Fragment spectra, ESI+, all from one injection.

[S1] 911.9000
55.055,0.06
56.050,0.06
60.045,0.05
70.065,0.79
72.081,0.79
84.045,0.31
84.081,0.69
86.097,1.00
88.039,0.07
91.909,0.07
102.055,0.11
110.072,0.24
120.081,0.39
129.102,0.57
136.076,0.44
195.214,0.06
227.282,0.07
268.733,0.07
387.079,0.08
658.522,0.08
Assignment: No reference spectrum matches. No confident formula. Fragments with one fitting formula: 136.076 C8H10NO+, 129.102 C6H13N2O+, 120.081 C8H10N+, 110.072 C5H8N3+, 102.055 C4H8NO2+, 88.039 C3H6NO2+, 86.097 C5H12N+, 84.081 C5H10N+, 84.045 C4H6NO+, 72.081 C4H10N+, 70.065 C4H8N+, 56.050 C3H6N+. Often a marker: 136.076 (tyrosine immonium), 120.081 (phenylalanine immonium), 110.072 (histidine immonium); isomers are possible. RT 264 s.

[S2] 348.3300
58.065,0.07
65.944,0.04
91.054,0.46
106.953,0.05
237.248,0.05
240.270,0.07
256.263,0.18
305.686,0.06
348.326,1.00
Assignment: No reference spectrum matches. No confident formula. Fragments with one fitting formula: 91.054 C7H7+, 58.065 C3H8N+. Often a marker: 91.054 (benzyl or tropylium); isomers are possible. RT 329 s.

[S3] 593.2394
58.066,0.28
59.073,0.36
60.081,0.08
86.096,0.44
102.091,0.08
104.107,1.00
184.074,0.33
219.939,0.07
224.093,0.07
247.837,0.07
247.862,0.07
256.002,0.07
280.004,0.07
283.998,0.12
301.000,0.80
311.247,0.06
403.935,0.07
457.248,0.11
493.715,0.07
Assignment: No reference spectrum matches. No confident formula. Fragments with one fitting formula: 104.107 C5H14NO+, 102.091 C5H12NO+, 86.096 C5H12N+, 60.081 C3H10N+, 58.066 C3H8N+. Often a marker: 104.107 (choline); isomers are possible. RT 349 s.

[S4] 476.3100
52.969,0.05
53.999,0.05
67.085,0.04
69.071,0.05 "C5H9+"
75.934,0.05
86.096,1.00 "C5H12N+"
102.931,0.05
125.000,0.10
142.974,0.05
163.016,0.34
181.026,0.11
184.073,0.07
274.339,0.05
476.313,0.80 "C22H48NNaO6P+ (precursor)"
Assignment: Likely the lipid LPC O-14:0 (C22H48NO6P, [M+Na]+). This ion alone may not settle the call. (p = 0.70). RT 349 s.

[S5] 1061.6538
54.015,0.05
86.097,0.12 "C5H12N+"
89.891,0.07
104.107,1.00 "C5H14NO+"
111.840,0.07
116.878,0.08
280.168,0.08
483.246,0.13
542.321,0.14
886.399,0.09
1011.448,0.10
1034.985,0.09
Assignment: Likely the lipid LPC 18:2 (C26H50NO7P, [2M+Na]+). This ion alone may not settle the call. (p = 0.75). RT 362 s.

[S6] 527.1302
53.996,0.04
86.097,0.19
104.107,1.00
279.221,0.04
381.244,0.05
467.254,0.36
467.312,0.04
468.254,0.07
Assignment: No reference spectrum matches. No confident formula. Fragments with one fitting formula: 104.107 C5H14NO+, 86.097 C5H12N+. Often a marker: 104.107 (choline), 86.097 (leucine or isoleucine immonium); isomers are possible. RT 371 s.

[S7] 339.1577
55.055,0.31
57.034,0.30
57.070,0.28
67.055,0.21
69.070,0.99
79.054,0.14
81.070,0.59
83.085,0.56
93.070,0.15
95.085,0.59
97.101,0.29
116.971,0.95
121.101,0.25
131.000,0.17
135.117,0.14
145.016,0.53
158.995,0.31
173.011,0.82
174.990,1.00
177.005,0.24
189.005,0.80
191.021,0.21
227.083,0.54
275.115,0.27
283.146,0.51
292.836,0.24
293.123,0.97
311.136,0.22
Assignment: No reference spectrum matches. No confident formula. Fragments with one fitting formula: 135.117 C10H15+, 121.101 C9H13+, 97.101 C7H13+, 95.085 C7H11+, 93.070 C7H9+, 83.085 C6H11+, 81.070 C6H9+, 79.054 C6H7+, 69.070 C5H9+, 67.055 C5H7+, 57.070 C4H9+, 57.034 C3H5O+, 55.055 C4H7+. RT 405 s.

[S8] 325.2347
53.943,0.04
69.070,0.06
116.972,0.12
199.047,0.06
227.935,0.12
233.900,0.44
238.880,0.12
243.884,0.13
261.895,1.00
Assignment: The ion is C17H34NaO4+. This ion alone may not settle the call. Some main peaks are unassigned, so the spectrum may be mixed. RT 421 s.

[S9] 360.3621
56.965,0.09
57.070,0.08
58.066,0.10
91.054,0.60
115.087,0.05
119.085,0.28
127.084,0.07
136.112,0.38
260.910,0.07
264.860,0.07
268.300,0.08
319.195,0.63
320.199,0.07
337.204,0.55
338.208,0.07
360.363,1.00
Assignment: Cetalkonium, CCCCCCCCCCCCCCCC[N+](C)(C)Cc1ccccc1 or a close isomer (C25H46N, [M]+). RT 445 s.

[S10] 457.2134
53.039,0.02 "C4H5+"
105.044,0.08 "C6H5N2+ (piece *N=Nc1ccccc1)"
115.964,0.06
133.056,0.02
133.975,0.03
170.071,0.04 "C10H8N3+"
173.072,0.03
183.092,0.03 "C12H11N2+"
184.075,0.12 "C10H8N4+•"
185.096,0.03
189.147,0.02
191.007,0.03
193.076,0.04 "C13H9N2+"
194.084,0.43 "C13H10N2+•"
195.091,0.13 "C13H11N2+"
211.110,0.46 "C13H13N3+•"
212.117,0.04 "C13H14N3+"
214.074,0.03
231.091,0.04 "C16H11N2+ (piece *c1ccc(N=Nc2ccccc2)c2ccccc12)"
246.077,0.02 "C14H8N5+"
247.110,0.16 "C16H13N3+•"
257.729,0.02
262.073,0.09
303.222,0.02
440.186,0.04 "C29H22N5+ (loss of NH3)"
441.183,0.06 "C28H21N6+ (loss of CH4)"
457.213,1.00 "C29H25N6+ (precursor)"
Assignment: [M+H]+ of C29H24N6, probably Sudan Black B, CC1(C)Nc2cccc3c(N=Nc4ccc(N=Nc5ccccc5)c5ccccc45)ccc(c23)N1. Class: Quinolines and derivatives. (p = 0.79). RT 484 s.
Possible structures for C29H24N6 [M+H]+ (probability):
- Sudan Black B, CC1(C)Nc2cccc3c(N=Nc4ccc(N=Nc5ccccc5)c5ccccc45)ccc(c23)N1: 79%
- CC1(C)Nc2cccc3ccc(N=Nc4ccc(N=Nc5ccccc5)c5ccccc45)c(c23)N1: 3%
- other: 18%

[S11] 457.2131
146.060,0.01
170.071,0.03
196.087,0.05 "C12H10N3+"
210.103,0.01
219.092,0.03
246.103,1.00 "C16H12N3+"
247.109,0.16
337.145,0.01
352.168,0.02
440.184,0.02
441.181,0.10 "C28H21N6+ (loss of CH4)"
442.185,0.08
457.213,0.19 "C29H25N6+ (precursor)"
Assignment: [M+H]+ of C29H24N6; best candidate, uncertain: Sudan Black B, CC1(C)Nc2cccc3c(N=Nc4ccc(N=Nc5ccccc5)c5ccccc45)ccc(c23)N1. (p = 0.68). RT 536 s.
Possible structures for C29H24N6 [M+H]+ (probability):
- Sudan Black B, CC1(C)Nc2cccc3c(N=Nc4ccc(N=Nc5ccccc5)c5ccccc45)ccc(c23)N1: 68%
- CC1(C)Nc2cccc3ccc(N=Nc4ccc(N=Nc5ccccc5)c5ccccc45)c(c23)N1: 8%
- other: 24%

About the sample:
Species: Mus musculus
Instrument: Q Exactive
Extract: methanol-water (1:1)
Sex: female
Method: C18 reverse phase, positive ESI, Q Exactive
Material: uterine cervix
Study: ABX 3D Mouse Plates 17-21
Tags: Antibiotics, mouse models
